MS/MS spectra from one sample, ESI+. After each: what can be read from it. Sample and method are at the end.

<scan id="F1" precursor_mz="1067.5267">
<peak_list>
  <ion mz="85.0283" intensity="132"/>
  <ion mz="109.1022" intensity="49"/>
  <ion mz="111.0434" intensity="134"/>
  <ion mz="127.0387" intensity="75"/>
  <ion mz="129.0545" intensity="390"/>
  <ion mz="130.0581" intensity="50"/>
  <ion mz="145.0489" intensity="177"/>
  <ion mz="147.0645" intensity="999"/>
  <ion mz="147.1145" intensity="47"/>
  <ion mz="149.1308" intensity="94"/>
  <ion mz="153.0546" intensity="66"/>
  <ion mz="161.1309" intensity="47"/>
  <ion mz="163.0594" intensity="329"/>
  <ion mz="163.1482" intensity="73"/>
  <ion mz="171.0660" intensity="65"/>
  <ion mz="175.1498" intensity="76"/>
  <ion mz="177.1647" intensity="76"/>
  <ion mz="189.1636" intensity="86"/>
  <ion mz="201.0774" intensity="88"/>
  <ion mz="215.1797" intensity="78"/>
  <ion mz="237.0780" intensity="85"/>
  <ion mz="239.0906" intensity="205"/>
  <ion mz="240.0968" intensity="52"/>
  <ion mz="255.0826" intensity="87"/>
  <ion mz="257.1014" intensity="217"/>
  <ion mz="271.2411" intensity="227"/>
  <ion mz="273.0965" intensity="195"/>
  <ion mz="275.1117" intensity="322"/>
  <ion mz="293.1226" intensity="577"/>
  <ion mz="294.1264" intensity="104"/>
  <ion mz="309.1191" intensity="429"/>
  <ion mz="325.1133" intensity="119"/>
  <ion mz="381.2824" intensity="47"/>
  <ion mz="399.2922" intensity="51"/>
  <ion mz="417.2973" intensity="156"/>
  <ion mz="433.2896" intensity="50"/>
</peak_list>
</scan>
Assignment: Fragment formulas: 293.1226 C12H21O8+, 147.0645 C6H11O4+, 129.0545 C6H9O3+. [M+H-H2O]+ of C50H84O25; probably Capsianoside ii, C=CC(C)(CCC=C(C)CCC=C(C)CCC=C(C)COC1OC(C)C(O)C(OC2OC(COC3OC(C)C(O)C(O)C3O)C(O)C(O)C2O)C1O)OC1OC(CO)C(O)C(O)C1OC1OC(CO)C(O)C(O)C1O or a near isomer. RT = 5.1 min.
Chance of each structure for C50H84O25 [M+H-H2O]+: 0.83 Capsianoside ii, C=CC(C)(CCC=C(C)CCC=C(C)CCC=C(C)COC1OC(C)C(O)C(OC2OC(COC3OC(C)C(O)C(O)C3O)C(O)C(O)C2O)C1O)OC1OC(CO)C(O)C(O)C1OC1OC(CO)C(O)C(O)C1O; 0.17 not listed

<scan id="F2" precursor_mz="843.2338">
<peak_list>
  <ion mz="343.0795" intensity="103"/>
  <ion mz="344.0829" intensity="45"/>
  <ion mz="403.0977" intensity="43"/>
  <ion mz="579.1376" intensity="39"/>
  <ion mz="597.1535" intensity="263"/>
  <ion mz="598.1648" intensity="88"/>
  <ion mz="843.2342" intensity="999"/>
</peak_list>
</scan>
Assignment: Ion C38H44NaO20+, likely [M+Na]+ of C38H44O20; structure open. This scan alone may not settle the call. RT = 5.4 min.
Chance of each structure for C38H44O20 [M+Na]+: 0.06 COc1cc(C=CC(=O)OCC2OC(COC(C)=O)(OC3OC(COC(C)=O)C(O)C(O)C3OC(C)=O)C(OC(=O)C=Cc3ccc(O)c(OC)c3)C2O)ccc1O; 0.04 COc1cc(C=CC(=O)OCC2OC(CO)(OC3OC(COC(C)=O)C(O)C(O)C3OC(C)=O)C(OC(=O)C=Cc3ccc(O)c(OC)c3)C2OC(C)=O)ccc1O (in silico); 0.90 not listed

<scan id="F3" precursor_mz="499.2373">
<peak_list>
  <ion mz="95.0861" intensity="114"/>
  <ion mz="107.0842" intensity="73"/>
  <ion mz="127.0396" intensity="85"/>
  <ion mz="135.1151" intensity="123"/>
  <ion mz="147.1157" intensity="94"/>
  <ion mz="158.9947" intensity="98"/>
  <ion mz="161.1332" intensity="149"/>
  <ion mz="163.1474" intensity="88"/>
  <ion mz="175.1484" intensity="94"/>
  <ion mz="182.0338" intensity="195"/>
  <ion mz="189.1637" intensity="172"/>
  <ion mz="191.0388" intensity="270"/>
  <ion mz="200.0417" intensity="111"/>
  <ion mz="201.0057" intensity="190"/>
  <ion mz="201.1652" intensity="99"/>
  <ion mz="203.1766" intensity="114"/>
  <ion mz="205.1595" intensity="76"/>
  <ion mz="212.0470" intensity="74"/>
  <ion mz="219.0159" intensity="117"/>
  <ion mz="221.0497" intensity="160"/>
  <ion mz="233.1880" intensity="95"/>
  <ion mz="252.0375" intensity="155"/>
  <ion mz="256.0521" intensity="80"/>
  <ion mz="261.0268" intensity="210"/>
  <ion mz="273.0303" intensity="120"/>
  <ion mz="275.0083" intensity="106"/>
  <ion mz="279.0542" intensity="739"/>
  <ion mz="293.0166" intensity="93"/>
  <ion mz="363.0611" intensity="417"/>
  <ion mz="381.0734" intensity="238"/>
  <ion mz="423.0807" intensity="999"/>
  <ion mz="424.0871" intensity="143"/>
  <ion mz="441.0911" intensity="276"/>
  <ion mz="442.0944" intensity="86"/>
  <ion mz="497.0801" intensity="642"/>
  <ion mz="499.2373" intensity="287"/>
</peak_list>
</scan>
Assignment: Small ions: 163.1474 C12H19+, 147.1157 C11H15+, 95.0861 C7H11+. No formula scored well. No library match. RT = 5.8 min

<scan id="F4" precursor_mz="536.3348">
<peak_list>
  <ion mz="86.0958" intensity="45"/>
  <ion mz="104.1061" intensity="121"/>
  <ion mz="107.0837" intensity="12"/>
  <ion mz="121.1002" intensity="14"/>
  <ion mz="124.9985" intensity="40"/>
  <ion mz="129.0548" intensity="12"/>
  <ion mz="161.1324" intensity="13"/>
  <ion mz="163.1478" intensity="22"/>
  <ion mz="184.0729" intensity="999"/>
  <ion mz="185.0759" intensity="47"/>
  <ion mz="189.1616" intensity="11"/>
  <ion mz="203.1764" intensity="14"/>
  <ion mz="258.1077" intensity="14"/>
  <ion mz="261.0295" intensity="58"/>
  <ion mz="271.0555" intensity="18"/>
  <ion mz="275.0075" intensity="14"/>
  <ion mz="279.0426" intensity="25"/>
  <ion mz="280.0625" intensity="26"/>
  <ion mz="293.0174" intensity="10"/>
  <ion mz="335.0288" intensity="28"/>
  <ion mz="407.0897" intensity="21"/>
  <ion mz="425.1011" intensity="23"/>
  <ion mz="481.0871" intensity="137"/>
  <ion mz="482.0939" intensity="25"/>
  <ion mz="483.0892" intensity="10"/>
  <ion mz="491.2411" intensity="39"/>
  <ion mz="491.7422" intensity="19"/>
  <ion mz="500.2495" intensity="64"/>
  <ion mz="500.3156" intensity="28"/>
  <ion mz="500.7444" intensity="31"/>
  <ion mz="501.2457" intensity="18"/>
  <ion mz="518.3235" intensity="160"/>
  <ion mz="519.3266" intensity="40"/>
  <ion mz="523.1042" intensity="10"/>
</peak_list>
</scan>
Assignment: Precursor loses H2O to 518.3235. Probably PC 18:1, C26H50NO8P, as [M+H]+. RT = 5.9 min

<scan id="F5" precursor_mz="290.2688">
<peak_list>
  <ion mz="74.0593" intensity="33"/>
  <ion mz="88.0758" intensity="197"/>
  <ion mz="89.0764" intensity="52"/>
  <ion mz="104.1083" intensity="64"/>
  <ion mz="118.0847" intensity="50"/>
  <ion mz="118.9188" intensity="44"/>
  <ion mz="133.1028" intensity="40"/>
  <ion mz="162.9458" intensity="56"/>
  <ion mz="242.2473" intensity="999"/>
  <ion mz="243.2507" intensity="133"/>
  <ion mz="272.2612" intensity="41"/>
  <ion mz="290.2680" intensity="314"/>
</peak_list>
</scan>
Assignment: Best ion formula, uncertain: C16H36NO3+. RT = 6.0 min.
Chance of each structure for C16H36NO3 [M]+: 0.43 dodecyl-hydroxy-bis(2-hydroxyethyl)azanium, CCCCCCCCCCCC[N+](O)(CCO)CCO; 0.57 not listed

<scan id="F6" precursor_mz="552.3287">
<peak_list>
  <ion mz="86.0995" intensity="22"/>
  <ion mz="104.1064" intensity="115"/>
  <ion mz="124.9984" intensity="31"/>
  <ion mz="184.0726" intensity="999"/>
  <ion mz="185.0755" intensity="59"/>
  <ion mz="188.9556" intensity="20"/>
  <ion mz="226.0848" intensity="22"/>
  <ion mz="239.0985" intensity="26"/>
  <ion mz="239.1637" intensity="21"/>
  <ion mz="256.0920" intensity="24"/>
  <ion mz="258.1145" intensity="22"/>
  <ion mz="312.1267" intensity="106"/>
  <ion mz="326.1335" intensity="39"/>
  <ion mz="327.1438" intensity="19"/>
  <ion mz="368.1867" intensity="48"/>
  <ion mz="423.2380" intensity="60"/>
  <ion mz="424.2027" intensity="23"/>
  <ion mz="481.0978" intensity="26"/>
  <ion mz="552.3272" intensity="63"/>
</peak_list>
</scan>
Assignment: A weak lead: LPC 18:2;O2, C26H50NO9P, [M+H]+. RT = 6.0 min

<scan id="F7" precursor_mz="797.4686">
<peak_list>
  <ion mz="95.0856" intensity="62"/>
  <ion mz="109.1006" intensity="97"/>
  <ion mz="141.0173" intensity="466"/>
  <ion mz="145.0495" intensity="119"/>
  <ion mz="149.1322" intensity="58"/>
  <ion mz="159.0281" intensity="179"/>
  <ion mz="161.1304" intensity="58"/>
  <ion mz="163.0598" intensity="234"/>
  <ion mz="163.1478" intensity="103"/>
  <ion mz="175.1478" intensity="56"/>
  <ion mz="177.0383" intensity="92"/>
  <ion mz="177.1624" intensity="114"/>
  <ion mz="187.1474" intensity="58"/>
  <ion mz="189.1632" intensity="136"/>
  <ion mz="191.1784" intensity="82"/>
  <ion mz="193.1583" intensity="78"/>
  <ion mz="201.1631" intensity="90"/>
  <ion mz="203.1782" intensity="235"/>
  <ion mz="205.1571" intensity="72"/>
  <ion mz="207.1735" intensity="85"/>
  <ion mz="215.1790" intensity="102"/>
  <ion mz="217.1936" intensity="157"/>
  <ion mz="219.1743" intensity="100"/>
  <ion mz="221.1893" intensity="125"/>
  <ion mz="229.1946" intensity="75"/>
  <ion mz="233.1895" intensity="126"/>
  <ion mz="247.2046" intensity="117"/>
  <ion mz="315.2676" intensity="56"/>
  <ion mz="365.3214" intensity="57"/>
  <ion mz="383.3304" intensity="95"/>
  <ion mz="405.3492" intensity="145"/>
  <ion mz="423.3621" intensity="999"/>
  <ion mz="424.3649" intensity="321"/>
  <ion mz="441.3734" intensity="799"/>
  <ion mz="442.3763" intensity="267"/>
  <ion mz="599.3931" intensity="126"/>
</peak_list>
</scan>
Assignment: Tentatively Soyasaponin III, CC1(C)CC(O)C2(C)CCC3(C)C(=CCC4C5(C)CCC(OC6OC(C(=O)O)C(O)C(O)C6OC6OC(CO)C(O)C(O)C6O)C(C)(CO)C5CCC43C)C2C1 or a related isomer (C42H68O14, [M+H]+). RT = 6.0 min.
Chance of each structure for C42H68O14 [M+H]+: 0.69 Soyasaponin III, CC1(C)CC(O)C2(C)CCC3(C)C(=CCC4C5(C)CCC(OC6OC(C(=O)O)C(O)C(O)C6OC6OC(CO)C(O)C(O)C6O)C(C)(CO)C5CCC43C)C2C1; 0.07 CC1(C)CC2C3=CCC4C5(C)CCC(OC6OC(C(=O)O)C(O)C(O)C6OC6OC(CO)C(O)C(O)C6O)C(C)(CO)C5CCC4(C)C3(C)CCC2(C)CC1O; 0.24 not listed

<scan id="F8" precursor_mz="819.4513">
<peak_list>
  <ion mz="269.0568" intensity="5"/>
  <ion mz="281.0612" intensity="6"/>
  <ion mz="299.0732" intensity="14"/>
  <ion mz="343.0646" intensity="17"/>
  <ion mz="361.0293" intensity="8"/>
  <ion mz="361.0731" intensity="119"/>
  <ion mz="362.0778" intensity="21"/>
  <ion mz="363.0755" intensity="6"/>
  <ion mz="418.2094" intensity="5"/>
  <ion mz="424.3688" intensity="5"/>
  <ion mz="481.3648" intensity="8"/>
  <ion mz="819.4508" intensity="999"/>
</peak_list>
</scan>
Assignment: Tentatively Soyasaponin III, CC1(C)CC(O)C2(C)CCC3(C)C(=CCC4C5(C)CCC(OC6OC(C(=O)O)C(O)C(O)C6OC6OC(CO)C(O)C(O)C6O)C(C)(CO)C5CCC43C)C2C1 or a related isomer (C42H68O14, [M+Na]+). RT = 6.0 min.
Chance of each structure for C42H68O14 [M+Na]+: 0.57 Soyasaponin III, CC1(C)CC(O)C2(C)CCC3(C)C(=CCC4C5(C)CCC(OC6OC(C(=O)O)C(O)C(O)C6OC6OC(CO)C(O)C(O)C6O)C(C)(CO)C5CCC43C)C2C1; 0.06 CC1(C)CC2C3=CCC4C5(C)CCC(OC6OC(C(=O)O)C(O)C(O)C6OC6OC(CO)C(O)C(O)C6O)C(C)(CO)C5CCC4(C)C3(C)CCC2(C)CC1O; 0.06 CC1(C)CCC2(CO)C(O)CC3(C)C(=CCC4C5(C)CCC(OC6OC(C(=O)O)C(O)C(O)C6OC6OC(CO)C(O)C(O)C6O)C(C)(C)C5CCC43C)C2C1; 0.31 not listed

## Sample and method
Source given for the study: food metagenome
Acquired on: maXis
Preparation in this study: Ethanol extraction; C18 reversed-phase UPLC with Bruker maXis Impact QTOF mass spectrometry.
Extract: ethanol
Material: food
Method: C18 RP-UPLC, Bruker maXis Impact QTOF
Data set: ONR - Human Diet - QTOF
Repository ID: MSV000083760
